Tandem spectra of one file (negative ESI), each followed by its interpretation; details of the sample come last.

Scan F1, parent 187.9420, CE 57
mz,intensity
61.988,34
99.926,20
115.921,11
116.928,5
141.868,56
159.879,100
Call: Likely inorganic or metal-containing ion. The spectrum may be mixed. Retention 151 s.

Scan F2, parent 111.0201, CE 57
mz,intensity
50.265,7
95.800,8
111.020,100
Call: Ion formula probably C4H3N2O2-. This scan alone may not settle the call. Retention 152 s.

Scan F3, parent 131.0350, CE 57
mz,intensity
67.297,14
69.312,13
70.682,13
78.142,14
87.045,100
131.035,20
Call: Likely formula C5H8O4 ([M-H]-, ion C5H7O4-). This scan alone may not settle the call. Retention 153 s.
Assigned peaks: 131.035 C5H7O4- (precursor); 87.045 C4H7O2- (CO2 lost)
Ranked candidates for C5H8O4 [M-H]-: 2-hydroxy-2-methyl-3-oxobutanoic acid, CC(=O)C(C)(O)C(=O)O (6%); 5-hydroxy-3-oxopentanoic acid, O=C(O)CC(=O)CCO (5%); Dimethylmalonic acid, CC(C)(C(=O)O)C(=O)O (5%); other (84%)

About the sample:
Source given for the study: Eggerthella lenta
Mass spectrometer: Thermo Q Exactive HF hybrid Orbitrap
This injection: time point: TP4; material: Bacterial culture supernatant; time: 56
Data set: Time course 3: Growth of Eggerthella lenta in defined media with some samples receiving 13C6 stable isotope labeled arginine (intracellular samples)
